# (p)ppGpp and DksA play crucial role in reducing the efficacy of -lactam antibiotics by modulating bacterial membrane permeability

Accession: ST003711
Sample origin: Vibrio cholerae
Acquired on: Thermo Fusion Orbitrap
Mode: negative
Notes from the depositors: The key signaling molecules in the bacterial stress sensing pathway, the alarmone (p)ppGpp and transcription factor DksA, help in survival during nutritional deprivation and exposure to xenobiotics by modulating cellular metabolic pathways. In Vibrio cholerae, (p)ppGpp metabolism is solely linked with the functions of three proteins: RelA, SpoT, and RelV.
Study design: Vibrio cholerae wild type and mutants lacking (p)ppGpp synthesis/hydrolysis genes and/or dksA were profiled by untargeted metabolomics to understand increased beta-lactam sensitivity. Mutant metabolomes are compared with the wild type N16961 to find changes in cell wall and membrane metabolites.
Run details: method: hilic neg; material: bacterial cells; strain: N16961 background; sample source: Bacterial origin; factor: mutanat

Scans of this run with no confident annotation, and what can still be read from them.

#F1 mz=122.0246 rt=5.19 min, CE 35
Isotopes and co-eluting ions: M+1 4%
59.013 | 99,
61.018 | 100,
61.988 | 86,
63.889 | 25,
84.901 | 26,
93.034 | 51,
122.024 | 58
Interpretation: Ion formula probably C6H4NO2-. This scan alone may not settle the call.

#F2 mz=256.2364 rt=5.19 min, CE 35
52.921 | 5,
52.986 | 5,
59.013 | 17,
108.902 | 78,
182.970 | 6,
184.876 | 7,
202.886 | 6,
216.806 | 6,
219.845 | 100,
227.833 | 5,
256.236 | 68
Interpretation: Composition C16H31O2-; not identified further. What was isolated is the M+1 isotope of that ion. The spectrum may be mixed.

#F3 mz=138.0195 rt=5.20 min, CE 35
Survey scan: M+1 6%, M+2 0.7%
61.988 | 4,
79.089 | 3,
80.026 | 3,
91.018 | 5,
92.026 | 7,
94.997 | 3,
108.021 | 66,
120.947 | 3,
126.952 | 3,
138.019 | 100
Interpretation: C6H4NO3-; most likely C6H5NO3 as [M-H]-. No structure assigned.

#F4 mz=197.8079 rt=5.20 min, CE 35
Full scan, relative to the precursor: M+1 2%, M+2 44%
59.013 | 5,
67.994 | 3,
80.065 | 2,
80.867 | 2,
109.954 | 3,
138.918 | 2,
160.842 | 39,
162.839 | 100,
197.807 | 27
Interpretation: Reads as inorganic or metal-containing ion. Estimated probability 0.80.

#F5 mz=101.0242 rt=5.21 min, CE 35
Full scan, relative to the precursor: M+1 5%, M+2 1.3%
59.014 | 100 C2H3O2- (loss of C2H2O),
86.900 | 8,
98.903 | 8
Interpretation: C4H5O3-; most likely C4H6O3 as [M-H]-. No structure assigned. This scan alone may not settle the call. Estimated probability 0.79.
Candidates for C4H6O3 [M-H]-, with the chance of each: Acetic anhydride, CC(=O)OC(C)=O 0.11; not listed 0.89

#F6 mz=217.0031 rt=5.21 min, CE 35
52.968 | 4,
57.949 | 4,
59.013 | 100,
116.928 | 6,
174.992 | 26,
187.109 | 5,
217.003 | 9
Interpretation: Ranked ion formulas (unconfirmed): C4H11O6P2- 0.21. The spectrum may be mixed.

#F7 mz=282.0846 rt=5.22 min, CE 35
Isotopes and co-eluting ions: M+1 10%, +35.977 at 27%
107.036 | 5 C4H3N4-,
108.020 | 4,
110.898 | 2,
117.081 | 3,
133.015 | 34,
138.038 | 2,
150.042 | 100 C5H4N5O-,
242.965 | 2,
282.084 | 26 C10H12N5O5- precursor
Interpretation: [M-H]- of C10H13N5O5; best candidate, uncertain: Guanosine, Nc1nc2c(ncn2C2OC(CO)C(O)C2O)c(=O)[nH]1. Estimated probability 0.64.
Candidates for C10H13N5O5 [M-H]-, with the chance of each: Guanosine, Nc1nc2c(ncn2C2OC(CO)C(O)C2O)c(=O)[nH]1 0.64; Crotonoside, Nc1nc(O)nc2c1ncn2C1OC(CO)C(O)C1O 0.06; not listed 0.30

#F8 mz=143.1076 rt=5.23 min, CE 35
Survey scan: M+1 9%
59.014 | 100 C2H3O2- (loss of C6H12),
80.999 | 1,
98.963 | 1,
101.976 | 1,
104.903 | 1,
143.107 | 32 C8H15O2- precursor
Interpretation: C8H15O2-; most likely C8H16O2 as [M-H]-. No structure assigned. Estimated probability 0.79.
Candidates for C8H16O2 [M-H]-, with the chance of each: Hexyl acetate, CCCCCCOC(C)=O 0.25; not listed 0.75

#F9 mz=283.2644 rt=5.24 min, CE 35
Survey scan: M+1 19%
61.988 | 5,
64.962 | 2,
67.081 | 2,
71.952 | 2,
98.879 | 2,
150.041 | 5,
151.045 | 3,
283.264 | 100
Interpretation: Ion formula probably C18H35O2-.

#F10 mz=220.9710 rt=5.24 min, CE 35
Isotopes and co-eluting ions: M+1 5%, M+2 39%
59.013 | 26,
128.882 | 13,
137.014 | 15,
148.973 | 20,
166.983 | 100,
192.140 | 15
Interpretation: Reads as inorganic or metal-containing ion. This scan alone may not settle the call. Estimated probability 0.78.

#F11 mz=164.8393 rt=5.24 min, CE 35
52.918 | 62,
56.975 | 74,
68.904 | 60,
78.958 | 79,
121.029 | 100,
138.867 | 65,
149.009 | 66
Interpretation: Reads as inorganic or metal-containing ion. Estimated probability 0.65. The spectrum may be mixed.

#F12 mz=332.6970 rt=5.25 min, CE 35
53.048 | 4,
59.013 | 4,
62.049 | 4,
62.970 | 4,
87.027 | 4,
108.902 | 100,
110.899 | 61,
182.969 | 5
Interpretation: Reads as inorganic or metal-containing ion. This scan alone may not settle the call. Estimated probability 0.78.

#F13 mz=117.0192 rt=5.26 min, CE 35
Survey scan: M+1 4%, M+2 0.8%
59.013 | 1,
73.029 | 100 C3H5O2- (loss of CO2),
99.008 | 7 C4H3O3- (loss of H2O),
99.925 | 3,
117.019 | 11 C4H5O4- precursor
Interpretation: [M-H]- of C4H6O4, probably Succinic acid, O=C(O)CCC(=O)O. Estimated probability 0.72.
Candidates for C4H6O4 [M-H]-, with the chance of each: Succinic acid, O=C(O)CCC(=O)O 0.72; not listed 0.28

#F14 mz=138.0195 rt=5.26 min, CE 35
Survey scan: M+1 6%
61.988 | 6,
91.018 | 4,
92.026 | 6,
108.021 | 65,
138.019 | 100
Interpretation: C6H4NO3-; most likely C6H5NO3 as [M-H]-. No structure assigned.

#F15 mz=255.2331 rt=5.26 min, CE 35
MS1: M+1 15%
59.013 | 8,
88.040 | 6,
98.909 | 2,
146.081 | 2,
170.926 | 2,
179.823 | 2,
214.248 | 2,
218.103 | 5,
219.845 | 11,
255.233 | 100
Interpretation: C16H31O2-; most likely C16H32O2 as [M-H]-. No structure assigned.

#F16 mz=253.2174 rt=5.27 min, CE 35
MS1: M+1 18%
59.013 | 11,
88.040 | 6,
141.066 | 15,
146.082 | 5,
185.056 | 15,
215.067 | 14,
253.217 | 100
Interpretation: Composition C16H29O2-; not identified further.

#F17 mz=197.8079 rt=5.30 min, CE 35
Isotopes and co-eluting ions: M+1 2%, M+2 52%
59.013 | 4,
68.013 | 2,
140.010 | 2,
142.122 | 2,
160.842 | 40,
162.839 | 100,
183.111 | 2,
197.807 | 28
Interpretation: Reads as inorganic or metal-containing ion. Estimated probability 0.80.

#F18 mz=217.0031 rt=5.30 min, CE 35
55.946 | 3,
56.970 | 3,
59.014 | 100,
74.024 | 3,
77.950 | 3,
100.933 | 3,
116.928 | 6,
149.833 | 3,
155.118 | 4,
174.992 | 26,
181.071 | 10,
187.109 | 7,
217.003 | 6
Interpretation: Ranked ion formulas (unconfirmed): C4H11O6P2- 0.12; C5H5N4O4S- 0.09. The spectrum may be mixed.

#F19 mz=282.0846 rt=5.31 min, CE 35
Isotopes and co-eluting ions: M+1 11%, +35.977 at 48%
65.912 | 8,
88.999 | 8,
96.046 | 7 C5H6NO-,
122.047 | 8,
133.015 | 29,
150.042 | 100 C5H4N5O- (*n1cnc2c(=O)[nH]c(N)nc21),
189.147 | 8,
261.776 | 8,
282.083 | 13 C10H12N5O5- precursor
Interpretation: [M-H]- of C10H13N5O5, probably Guanosine, Nc1nc2c(ncn2C2OC(CO)C(O)C2O)c(=O)[nH]1. Estimated probability 0.77.
Candidates for C10H13N5O5 [M-H]-, with the chance of each: Guanosine, Nc1nc2c(ncn2C2OC(CO)C(O)C2O)c(=O)[nH]1 0.77; Crotonoside, Nc1nc(O)nc2c1ncn2C1OC(CO)C(O)C1O 0.05; not listed 0.18

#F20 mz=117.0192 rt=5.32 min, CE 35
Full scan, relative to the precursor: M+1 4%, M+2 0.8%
73.029 | 100 C3H5O2- (loss of CO2),
99.008 | 8 C4H3O3- (loss of H2O),
99.925 | 2,
117.019 | 11 C4H5O4- precursor
Interpretation: [M-H]- of C4H6O4, probably Succinic acid, O=C(O)CCC(=O)O. Estimated probability 0.72.
Candidates for C4H6O4 [M-H]-, with the chance of each: Succinic acid, O=C(O)CCC(=O)O 0.72; not listed 0.28

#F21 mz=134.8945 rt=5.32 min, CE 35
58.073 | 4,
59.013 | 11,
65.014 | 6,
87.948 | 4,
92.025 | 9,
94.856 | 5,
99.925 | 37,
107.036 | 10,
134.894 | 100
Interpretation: No annotation.

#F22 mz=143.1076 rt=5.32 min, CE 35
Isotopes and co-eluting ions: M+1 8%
59.013 | 100 C2H3O2- (loss of C6H12),
64.022 | 1,
99.925 | 1,
143.107 | 27 C8H15O2- precursor
Interpretation: C8H15O2-; most likely C8H16O2 as [M-H]-. No structure assigned. Estimated probability 0.75.
Candidates for C8H16O2 [M-H]-, with the chance of each: Hexyl acetate, CCCCCCOC(C)=O 0.25; not listed 0.75
